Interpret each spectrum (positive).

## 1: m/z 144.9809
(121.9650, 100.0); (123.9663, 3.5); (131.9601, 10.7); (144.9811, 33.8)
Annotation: Likely inorganic or metal-containing ion. Eluted at 9.7 min.

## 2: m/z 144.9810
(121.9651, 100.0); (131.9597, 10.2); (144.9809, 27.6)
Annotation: Likely inorganic or metal-containing ion. Eluted at 10.1 min.

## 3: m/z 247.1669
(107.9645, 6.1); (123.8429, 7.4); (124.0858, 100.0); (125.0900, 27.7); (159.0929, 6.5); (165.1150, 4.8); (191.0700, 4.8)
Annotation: Ion formula C12H19N6+; adduct and structure open. A better scan would help confirm this. Eluted at 9.6 min.
Peaks: 124.0858: C6H10N3+

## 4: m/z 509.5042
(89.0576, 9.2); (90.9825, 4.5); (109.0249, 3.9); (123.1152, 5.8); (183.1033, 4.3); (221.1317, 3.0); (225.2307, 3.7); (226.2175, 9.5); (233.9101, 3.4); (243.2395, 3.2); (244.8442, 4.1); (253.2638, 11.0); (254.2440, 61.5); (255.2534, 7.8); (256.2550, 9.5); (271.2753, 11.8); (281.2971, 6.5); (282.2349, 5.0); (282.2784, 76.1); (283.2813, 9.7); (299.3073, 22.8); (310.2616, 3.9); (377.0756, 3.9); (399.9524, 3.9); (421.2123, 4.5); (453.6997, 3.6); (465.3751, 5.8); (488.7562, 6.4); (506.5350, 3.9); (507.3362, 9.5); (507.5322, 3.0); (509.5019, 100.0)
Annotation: Best ion formula, uncertain: C32H65N2O2+. A better scan would help confirm this. Eluted at 9.7 min.

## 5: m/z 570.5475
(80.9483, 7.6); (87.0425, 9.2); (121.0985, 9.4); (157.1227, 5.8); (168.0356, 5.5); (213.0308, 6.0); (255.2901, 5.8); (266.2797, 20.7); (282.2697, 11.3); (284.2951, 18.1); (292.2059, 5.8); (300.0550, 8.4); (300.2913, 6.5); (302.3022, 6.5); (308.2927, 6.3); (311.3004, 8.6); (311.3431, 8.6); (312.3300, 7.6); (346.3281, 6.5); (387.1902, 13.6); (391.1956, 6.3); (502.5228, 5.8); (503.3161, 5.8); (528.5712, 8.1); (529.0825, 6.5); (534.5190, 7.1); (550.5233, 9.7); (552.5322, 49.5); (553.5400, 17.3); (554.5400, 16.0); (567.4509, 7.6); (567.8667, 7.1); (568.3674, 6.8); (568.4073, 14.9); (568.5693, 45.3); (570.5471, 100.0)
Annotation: Neutral losses: H2O to 552.5322. By mass alone: 87.0425 C4H7O2+. Eluted at 9.6 min.

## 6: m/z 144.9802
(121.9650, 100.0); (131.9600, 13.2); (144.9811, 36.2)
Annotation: Likely inorganic or metal-containing ion. Eluted at 9.7 min.

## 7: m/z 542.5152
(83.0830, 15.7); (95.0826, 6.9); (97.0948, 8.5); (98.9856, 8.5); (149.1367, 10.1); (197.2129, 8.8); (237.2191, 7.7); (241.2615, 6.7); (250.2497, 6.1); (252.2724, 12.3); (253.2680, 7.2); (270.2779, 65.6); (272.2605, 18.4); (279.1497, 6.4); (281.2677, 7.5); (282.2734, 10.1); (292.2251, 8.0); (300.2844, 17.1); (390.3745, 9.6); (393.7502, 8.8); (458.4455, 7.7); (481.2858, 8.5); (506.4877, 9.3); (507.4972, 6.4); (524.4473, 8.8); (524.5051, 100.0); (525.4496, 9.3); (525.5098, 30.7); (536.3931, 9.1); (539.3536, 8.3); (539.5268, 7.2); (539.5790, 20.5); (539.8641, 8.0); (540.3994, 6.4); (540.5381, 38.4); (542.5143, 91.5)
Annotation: Ion formula C33H68NO4+; adduct and structure open. Eluted at 9.4 min.

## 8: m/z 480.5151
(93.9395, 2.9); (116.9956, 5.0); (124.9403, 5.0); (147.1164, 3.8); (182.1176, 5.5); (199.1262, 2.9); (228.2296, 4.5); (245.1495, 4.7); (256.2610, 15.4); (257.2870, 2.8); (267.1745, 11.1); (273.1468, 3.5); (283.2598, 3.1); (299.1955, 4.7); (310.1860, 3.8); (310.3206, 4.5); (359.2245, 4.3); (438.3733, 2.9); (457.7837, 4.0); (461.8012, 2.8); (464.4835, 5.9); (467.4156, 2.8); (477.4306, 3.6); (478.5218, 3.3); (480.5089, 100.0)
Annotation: Best ion formula, uncertain: C32H66NO+. A better scan would help confirm this. Eluted at 9.4 min.

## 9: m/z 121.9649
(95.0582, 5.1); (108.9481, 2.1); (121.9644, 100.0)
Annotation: Likely inorganic or metal-containing ion. A better scan would help confirm this. Eluted at 9.6 min.

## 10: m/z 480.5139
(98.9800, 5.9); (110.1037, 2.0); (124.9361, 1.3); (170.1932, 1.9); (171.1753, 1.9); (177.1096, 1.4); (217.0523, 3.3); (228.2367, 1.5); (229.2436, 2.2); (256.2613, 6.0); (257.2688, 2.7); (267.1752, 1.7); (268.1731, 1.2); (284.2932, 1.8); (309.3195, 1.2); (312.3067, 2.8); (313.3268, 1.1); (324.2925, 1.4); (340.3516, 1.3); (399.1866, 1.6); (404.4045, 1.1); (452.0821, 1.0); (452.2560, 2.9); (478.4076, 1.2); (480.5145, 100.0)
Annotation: Best ion formula, uncertain: C32H66NO+. Eluted at 9.4 min.

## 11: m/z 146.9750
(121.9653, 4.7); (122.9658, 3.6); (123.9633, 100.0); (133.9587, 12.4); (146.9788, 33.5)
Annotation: Likely inorganic or metal-containing ion. Eluted at 10.2 min.

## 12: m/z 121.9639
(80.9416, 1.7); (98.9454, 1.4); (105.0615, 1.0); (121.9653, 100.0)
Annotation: Likely inorganic or metal-containing ion. A better scan would help confirm this. Eluted at 10.2 min.

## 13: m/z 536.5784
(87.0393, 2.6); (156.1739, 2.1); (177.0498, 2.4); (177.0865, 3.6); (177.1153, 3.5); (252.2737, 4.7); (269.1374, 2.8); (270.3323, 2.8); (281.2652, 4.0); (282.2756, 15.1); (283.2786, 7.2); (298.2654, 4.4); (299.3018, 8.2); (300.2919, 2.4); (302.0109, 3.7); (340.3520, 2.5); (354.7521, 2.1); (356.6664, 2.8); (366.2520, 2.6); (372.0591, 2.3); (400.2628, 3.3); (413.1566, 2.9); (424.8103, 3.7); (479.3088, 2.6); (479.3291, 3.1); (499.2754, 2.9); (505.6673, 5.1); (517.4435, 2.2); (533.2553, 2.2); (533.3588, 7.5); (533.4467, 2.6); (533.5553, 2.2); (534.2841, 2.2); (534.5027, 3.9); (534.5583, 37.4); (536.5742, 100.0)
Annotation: Best ion formula, uncertain: C36H74NO+. A better scan would help confirm this. Eluted at 9.5 min.

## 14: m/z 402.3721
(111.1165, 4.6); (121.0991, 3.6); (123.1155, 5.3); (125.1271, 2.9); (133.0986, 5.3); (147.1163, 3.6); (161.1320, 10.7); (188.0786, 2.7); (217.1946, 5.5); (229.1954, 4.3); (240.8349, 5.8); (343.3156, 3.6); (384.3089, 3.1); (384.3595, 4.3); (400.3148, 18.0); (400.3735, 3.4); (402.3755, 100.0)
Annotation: Neutral losses: H2O to 384.3595. By mass alone: 161.1320 C12H17+, 147.1163 C11H15+, 123.1155 C9H15+, 111.1165 C8H15+. Eluted at 9.4 min.

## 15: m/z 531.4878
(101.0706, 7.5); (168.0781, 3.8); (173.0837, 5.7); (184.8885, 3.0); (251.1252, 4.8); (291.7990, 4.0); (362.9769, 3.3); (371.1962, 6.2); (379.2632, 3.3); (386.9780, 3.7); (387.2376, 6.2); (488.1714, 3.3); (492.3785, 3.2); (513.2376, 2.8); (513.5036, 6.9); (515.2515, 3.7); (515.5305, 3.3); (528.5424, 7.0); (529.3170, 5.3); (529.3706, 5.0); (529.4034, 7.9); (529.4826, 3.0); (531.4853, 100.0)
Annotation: Best ion formula, uncertain: C32H64N2NaO2+. This ion alone may not settle the call. Eluted at 9.7 min.

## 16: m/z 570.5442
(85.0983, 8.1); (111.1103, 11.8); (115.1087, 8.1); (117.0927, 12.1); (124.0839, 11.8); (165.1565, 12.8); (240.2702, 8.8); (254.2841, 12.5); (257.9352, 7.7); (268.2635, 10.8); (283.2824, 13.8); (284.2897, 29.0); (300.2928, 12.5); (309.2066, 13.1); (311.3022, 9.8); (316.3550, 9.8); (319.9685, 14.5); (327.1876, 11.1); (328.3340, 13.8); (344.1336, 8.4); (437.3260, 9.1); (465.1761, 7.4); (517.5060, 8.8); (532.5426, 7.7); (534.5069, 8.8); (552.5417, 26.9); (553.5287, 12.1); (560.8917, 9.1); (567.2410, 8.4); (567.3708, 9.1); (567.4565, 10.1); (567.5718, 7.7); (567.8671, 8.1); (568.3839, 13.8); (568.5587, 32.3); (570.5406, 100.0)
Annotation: Best ion formula, uncertain: C35H72NO4+. Eluted at 9.7 min.

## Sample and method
Organism or sample type: Homo sapiens
MS platform: maXis impact HD
Extract: 90% ethanol-water
Material: stool (fecal swab)
Method: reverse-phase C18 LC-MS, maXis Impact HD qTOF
Title: American Gut Phase 1 - Metabolomics
MassIVE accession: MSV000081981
